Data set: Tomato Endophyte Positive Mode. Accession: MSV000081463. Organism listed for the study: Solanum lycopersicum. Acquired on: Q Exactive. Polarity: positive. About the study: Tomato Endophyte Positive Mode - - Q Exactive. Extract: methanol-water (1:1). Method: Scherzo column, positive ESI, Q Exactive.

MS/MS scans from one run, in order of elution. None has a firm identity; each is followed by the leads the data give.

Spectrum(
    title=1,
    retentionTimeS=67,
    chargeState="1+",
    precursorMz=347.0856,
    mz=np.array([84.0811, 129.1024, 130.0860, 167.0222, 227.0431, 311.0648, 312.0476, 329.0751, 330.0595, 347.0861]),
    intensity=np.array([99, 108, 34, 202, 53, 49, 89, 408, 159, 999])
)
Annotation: [M+K]+ of C11H20N2O8; a weak lead is NC(=O)CCC(NCC(=O)C(O)C(O)C(O)CO)C(=O)O or something close to it. Class: Carboxylic acids and derivatives. Another ion of the same compound would help confirm this.

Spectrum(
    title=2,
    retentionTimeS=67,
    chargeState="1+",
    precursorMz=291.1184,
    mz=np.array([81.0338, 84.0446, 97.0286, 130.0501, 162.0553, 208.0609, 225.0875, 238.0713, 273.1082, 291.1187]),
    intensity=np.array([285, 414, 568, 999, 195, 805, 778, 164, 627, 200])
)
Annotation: Assigned ions: 208.0609 C10H10NO4+, 130.0501 C5H8NO3+. Ion C11H19N2O7+, likely [M+H]+ of C11H18N2O7; structure open.
Ranked candidates: Chrysopine, NC(=O)CCC1NCC2(OCC(O)C(O)C2O)OC1=O as [M+H]+ (25%); NC(=O)CCC(NCC(=O)C(O)C(O)C(O)CO)C(=O)O as [M+H-H2O]+ (21%); something else (54%)

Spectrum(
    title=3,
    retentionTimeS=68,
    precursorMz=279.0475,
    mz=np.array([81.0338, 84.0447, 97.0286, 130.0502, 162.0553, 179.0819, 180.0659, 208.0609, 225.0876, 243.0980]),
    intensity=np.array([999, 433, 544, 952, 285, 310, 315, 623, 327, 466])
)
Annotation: Tentative composition C11H12NaO7+. Another ion of the same compound would help confirm this. Some main peaks are unassigned, so the spectrum may be mixed.

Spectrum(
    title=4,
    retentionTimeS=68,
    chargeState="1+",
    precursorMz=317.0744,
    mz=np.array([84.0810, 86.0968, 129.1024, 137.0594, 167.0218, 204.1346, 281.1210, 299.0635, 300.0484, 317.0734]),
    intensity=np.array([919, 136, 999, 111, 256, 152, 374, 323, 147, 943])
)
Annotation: Ion C10H18KN2O7+, likely [M+K]+ of C10H18N2O7; structure open. Class: Carboxylic acids and derivatives. Another ion of the same compound would help confirm this.

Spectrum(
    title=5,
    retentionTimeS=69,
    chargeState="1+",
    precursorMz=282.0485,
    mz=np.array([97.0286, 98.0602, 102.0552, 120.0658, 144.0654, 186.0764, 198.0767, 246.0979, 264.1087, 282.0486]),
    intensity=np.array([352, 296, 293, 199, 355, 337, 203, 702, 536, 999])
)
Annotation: Small ions: 144.0654 C6H10NO3+, 120.0658 C4H10NO3+, 102.0552 C4H8NO2+, 98.0602 C5H8NO+, 97.0286 C5H5O2+.

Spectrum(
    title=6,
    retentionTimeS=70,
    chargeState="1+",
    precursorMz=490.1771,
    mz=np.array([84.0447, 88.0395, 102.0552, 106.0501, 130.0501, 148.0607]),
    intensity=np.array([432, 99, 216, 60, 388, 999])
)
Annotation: Probably not a sample metabolite as such: magnesium adduct ion, MgC17H30N4O11+.

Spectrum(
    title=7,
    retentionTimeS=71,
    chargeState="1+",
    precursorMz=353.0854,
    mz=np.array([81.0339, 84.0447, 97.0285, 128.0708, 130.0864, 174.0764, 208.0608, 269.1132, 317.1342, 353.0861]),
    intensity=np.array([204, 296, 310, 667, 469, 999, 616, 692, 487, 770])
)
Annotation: Small ions: 130.0864 C6H12NO2+, 128.0708 C6H10NO2+, 97.0285 C5H5O2+, 84.0447 C4H6NO+, 81.0339 C5H5O+. Commonly read as 84.0447 (glutamate or glutamine fragment), though other structures fit.

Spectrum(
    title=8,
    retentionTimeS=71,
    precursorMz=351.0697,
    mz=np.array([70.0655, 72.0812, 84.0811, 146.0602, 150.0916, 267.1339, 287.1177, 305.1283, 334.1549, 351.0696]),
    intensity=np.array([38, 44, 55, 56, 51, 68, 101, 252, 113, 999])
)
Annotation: Small ions: 150.0916 C9H12NO+, 84.0811 C5H10N+, 72.0812 C4H10N+, 70.0655 C4H8N+. Commonly read as 84.0811 (lysine or pipecolate immonium), though other structures fit.

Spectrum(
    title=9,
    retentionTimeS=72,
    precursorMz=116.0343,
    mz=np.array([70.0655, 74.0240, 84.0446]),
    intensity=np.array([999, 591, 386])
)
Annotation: Ion C4H6NO3+, likely [M+H]+ of C4H5NO3; structure open.

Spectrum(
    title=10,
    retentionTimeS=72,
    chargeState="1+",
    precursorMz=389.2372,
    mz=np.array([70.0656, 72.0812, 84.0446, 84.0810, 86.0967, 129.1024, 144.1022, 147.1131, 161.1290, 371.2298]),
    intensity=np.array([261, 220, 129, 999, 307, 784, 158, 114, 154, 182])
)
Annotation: [M+H]+ of C17H32N4O6; a weak lead is glutamylleucyllysine, CC(C)CC(NC(=O)C(N)CCC(=O)O)C(=O)NC(CCCCN)C(=O)O or something close to it. Class: Polypeptides.
Ranked candidates for C17H32N4O6 [M+H]+: glutamylleucyllysine, CC(C)CC(NC(=O)C(N)CCC(=O)O)C(=O)NC(CCCCN)C(=O)O (21%); leucylglutamyllysine, CC(C)CC(N)C(=O)NC(CCC(=O)O)C(=O)NC(CCCCN)C(=O)O (9%); glutamylisoleucyllysine, CCC(C)C(NC(=O)C(N)CCC(=O)O)C(=O)NC(CCCCN)C(=O)O (6%); IEK, CCC(C)C(N)C(=O)NC(CCC(=O)O)C(=O)NC(CCCCN)C(=O)O (4%); something else (60%)

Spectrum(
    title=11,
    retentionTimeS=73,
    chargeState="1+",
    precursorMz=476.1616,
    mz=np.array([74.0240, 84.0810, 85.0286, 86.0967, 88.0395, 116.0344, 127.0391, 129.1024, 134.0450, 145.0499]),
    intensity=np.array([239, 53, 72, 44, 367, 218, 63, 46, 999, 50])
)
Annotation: Small ions: 145.0499 C6H9O4+, 127.0391 C6H7O3+, 116.0344 C4H6NO3+, 88.0395 C3H6NO2+, 85.0286 C4H5O2+, 84.0810 C5H10N+, 74.0240 C2H4NO2+.

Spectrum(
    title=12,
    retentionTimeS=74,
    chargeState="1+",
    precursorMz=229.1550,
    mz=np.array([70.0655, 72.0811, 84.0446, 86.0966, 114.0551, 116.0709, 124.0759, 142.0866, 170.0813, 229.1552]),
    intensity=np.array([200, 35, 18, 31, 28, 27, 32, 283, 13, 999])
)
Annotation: Assigned ions: 142.0866 C7H12NO2+, 72.0811 C4H10N+, 70.0655 C4H8N+. [M]+ of C11H21N2O3, probably Tmap, CC(C(=O)N1CCCC1C(=O)[O-])[N+](C)(C)C. Class: Carboxylic acids and derivatives.
Ranked candidates for C11H20N2O3 [M]+: Tmap, CC(C(=O)N1CCCC1C(=O)[O-])[N+](C)(C)C (71%); something else (29%)

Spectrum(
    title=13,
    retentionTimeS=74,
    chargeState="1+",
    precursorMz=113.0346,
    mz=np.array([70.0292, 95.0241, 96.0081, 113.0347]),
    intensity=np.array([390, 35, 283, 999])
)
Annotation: [M+H]+ of C4H4N2O2, probably Uracil, O=c1cc[nH]c(=O)[nH]1. Class: Diazines.
Ranked candidates for C4H4N2O2 [M+H]+: Uracil, O=c1cc[nH]c(=O)[nH]1 (80%); something else (20%)

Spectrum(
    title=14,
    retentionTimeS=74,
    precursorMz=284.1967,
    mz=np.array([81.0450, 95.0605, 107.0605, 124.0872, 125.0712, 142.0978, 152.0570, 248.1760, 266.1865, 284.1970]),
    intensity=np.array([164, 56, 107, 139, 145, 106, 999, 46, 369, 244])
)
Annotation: Ion C14H26N3O3+, likely [M+H]+ of C14H25N3O3; structure open. A better scan would help confirm this.

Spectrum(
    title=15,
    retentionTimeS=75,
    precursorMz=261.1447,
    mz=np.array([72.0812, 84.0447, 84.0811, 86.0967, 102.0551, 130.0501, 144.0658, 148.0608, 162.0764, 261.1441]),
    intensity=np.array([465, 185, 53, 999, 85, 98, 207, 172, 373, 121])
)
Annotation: Ion C11H21N2O5+, likely [M+H]+ of C11H20N2O5; structure open.
Ranked candidates for C11H20N2O5 [M+H]+: Leu-Glu, CC(C)CC(N)C(=O)NC(CCC(=O)O)C(=O)O (30%); something else (70%)

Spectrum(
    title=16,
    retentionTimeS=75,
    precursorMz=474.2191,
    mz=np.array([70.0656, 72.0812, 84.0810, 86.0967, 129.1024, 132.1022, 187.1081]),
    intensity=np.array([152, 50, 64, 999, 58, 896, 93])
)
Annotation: Tentative composition C19H32N5O9+. Another ion of the same compound would help confirm this.

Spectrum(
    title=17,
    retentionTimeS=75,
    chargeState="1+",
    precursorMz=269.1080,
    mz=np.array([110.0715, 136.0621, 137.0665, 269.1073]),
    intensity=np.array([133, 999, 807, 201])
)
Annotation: Mass differences fit C5H8O4 to 137.0665. Small ions: 110.0715 C5H8N3+.

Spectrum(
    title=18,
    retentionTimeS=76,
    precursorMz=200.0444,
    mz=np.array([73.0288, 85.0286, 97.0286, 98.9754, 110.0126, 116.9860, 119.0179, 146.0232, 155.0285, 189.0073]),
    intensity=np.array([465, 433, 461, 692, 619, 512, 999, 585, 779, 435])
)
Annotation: Small ions: 97.0286 C5H5O2+.

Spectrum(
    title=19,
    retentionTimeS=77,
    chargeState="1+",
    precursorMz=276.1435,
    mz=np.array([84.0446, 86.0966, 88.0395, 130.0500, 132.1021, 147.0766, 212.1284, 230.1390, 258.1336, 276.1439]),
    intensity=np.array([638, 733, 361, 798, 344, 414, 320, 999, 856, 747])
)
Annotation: Main product ions: 258.1336 C12H20NO5+, 230.1390 C11H20NO4+, 130.0500 C5H8NO3+, 86.0966 C5H12N+. Tentative composition C12H22NO6+.

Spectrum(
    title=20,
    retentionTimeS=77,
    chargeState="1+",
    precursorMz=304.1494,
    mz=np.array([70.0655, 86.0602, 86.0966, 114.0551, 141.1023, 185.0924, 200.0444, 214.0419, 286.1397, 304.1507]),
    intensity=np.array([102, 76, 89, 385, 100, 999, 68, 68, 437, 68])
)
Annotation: [M+H]+ of C12H21N3O6, probably Nicotianamine, NC(CCNC(CCN1CCC1C(=O)O)C(=O)O)C(=O)O. Class: Carboxylic acids and derivatives.
Ranked candidates for C12H21N3O6 [M+H]+: Nicotianamine, NC(CCNC(CCN1CCC1C(=O)O)C(=O)O)C(=O)O (74%); something else (26%)

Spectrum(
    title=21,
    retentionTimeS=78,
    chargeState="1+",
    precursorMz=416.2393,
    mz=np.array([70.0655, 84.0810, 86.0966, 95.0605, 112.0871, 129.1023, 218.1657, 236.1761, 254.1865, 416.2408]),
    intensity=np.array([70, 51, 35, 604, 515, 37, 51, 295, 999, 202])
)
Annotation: Ion C19H34N3O7+, likely [M+H]+ of C19H33N3O7; structure open.

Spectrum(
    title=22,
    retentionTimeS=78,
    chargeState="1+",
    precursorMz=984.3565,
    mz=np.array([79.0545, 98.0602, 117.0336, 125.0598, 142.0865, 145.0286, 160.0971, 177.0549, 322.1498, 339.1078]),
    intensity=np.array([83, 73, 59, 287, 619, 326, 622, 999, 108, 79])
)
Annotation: Tentative composition C41H62NO26+.

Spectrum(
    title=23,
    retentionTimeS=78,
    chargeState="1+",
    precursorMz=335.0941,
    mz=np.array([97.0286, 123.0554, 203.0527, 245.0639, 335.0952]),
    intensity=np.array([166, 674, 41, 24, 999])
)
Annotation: Small ions: 123.0554 C6H7N2O+, 97.0286 C5H5O2+.

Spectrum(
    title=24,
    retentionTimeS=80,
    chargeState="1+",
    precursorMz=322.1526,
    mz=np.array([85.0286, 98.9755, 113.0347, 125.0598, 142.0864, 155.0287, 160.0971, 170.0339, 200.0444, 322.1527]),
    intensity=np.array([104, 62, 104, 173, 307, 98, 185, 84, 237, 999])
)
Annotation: Small ions: 160.0971 C7H14NO3+, 142.0864 C7H12NO2+, 125.0598 C7H9O2+, 113.0347 C4H5N2O2+, 85.0286 C4H5O2+.

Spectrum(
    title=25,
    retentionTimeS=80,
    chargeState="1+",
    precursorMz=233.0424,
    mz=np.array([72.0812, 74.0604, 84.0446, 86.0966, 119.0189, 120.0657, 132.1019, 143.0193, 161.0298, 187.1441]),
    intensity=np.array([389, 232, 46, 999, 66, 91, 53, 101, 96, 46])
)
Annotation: Small ions: 74.0604 C3H8NO+, 72.0812 C4H10N+.

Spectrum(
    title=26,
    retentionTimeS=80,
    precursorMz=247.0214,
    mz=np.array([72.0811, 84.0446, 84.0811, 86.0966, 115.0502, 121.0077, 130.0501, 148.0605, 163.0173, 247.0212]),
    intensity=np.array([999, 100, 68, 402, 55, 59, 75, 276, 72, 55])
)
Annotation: Small ions: 130.0501 C5H8NO3+, 115.0502 C4H7N2O2+, 84.0446 C4H6NO+.

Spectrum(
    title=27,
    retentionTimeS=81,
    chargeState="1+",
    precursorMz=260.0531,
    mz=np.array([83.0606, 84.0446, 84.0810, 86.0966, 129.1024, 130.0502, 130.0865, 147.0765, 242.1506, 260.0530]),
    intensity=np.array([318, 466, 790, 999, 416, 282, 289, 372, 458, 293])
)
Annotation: Tentative composition C11H11NNaO5+. Another ion of the same compound would help confirm this. Some main peaks are unassigned, so the spectrum may be mixed.

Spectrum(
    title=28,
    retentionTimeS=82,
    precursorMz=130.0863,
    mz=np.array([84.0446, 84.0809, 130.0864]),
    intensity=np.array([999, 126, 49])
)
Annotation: [M+H]+ of C6H11NO2; best candidate, uncertain: Pipecolic acid, O=C(O)C1CCCCN1. Class: Carboxylic acids and derivatives.
Ranked candidates for C6H11NO2 [M+H]+: Pipecolic acid, O=C(O)C1CCCCN1 (65%); something else (35%)

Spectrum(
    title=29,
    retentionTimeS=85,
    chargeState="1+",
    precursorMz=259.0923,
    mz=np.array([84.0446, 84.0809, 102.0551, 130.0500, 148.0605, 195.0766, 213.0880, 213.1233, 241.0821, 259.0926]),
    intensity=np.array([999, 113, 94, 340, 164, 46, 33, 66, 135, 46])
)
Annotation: [M+H-H2O]+ of C10H16N2O7; a weak lead is Glu-glu, NC(CCC(=O)O)C(=O)NC(CCC(=O)O)C(=O)O or something close to it. Class: Carboxylic acids and derivatives.
Ranked candidates: Glu-glu, NC(CCC(=O)O)C(=O)NC(CCC(=O)O)C(=O)O as [M+H-H2O]+ (33%); PyroGlu-Glu, O=C(O)CCC(NC(=O)C1CCC(=O)N1)C(=O)O as [M+H]+ (17%); .gamma.-Glutamyl-L-glutamic Acid, NC(CCC(=O)NC(CCC(=O)O)C(=O)O)C(=O)O as [M+H-H2O]+ (8%); something else (42%)

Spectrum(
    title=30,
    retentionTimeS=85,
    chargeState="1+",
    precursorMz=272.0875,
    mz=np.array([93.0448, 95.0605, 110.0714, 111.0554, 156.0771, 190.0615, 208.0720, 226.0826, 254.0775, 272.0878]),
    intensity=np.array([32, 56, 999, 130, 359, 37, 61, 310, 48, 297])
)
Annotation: Peaks explained: 226.0826 C9H12N3O4+, 156.0771 C6H10N3O2+, 110.0714 C5H8N3+. [M+H]+ of C10H13N3O6; a weak lead is O=C(CC(O)C(=O)O)NC(Cc1cnc[nH]1)C(=O)O or something close to it. Class: Carboxylic acids and derivatives.
Ranked candidates for C10H13N3O6 [M+H]+: O=C(CC(O)C(=O)O)NC(Cc1cnc[nH]1)C(=O)O (36%); O=C(O)CC(O)C(=O)NC(Cc1cnc[nH]1)C(=O)O (in silico) (10%); something else (54%)

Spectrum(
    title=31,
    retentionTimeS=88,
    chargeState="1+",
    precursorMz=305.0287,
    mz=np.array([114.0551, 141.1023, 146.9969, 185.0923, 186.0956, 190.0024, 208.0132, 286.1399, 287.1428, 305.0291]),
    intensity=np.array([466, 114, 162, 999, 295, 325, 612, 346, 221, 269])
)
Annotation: Small ions: 114.0551 C5H8NO2+.

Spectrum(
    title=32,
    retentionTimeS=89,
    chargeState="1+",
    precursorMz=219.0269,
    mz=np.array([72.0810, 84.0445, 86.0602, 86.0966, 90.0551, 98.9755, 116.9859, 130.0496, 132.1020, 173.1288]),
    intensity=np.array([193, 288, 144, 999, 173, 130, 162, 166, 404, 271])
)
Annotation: Small ions: 130.0496 C5H8NO3+, 90.0551 C3H8NO2+, 86.0602 C4H8NO+, 84.0445 C4H6NO+. Commonly read as 84.0445 (glutamate or glutamine fragment), though other structures fit.

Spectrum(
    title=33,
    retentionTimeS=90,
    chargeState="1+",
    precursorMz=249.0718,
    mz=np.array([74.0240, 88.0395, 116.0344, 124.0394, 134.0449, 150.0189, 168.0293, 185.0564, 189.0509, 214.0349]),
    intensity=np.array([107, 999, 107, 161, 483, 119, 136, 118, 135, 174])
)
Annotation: Fragments: 214.0349 C8H8NO6+, 189.0509 C6H9N2O5+, 168.0293 C7H6NO4+, 134.0449 C4H8NO4+, 124.0394 C6H6NO2+, 88.0395 C3H6NO2+. [M+H]+ of C8H12N2O7; a weak lead is Aspartyl-Aspartate, NC(CC(=O)O)C(=O)NC(CC(=O)O)C(=O)O or something close to it. Class: Carboxylic acids and derivatives.
Ranked candidates for C8H12N2O7 [M+H]+: Aspartyl-Aspartate, NC(CC(=O)O)C(=O)NC(CC(=O)O)C(=O)O (59%); something else (41%)

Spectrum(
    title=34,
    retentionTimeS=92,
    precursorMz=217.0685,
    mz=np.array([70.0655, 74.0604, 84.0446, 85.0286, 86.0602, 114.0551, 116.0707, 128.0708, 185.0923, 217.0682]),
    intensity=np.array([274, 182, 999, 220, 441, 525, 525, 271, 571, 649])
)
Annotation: Small ions: 114.0551 C5H8NO2+, 86.0602 C4H8NO+, 84.0446 C4H6NO+, 74.0604 C3H8NO+, 70.0655 C4H8N+. Commonly read as 84.0446 (glutamate or glutamine fragment), 70.0655 (proline immonium), though other structures fit.
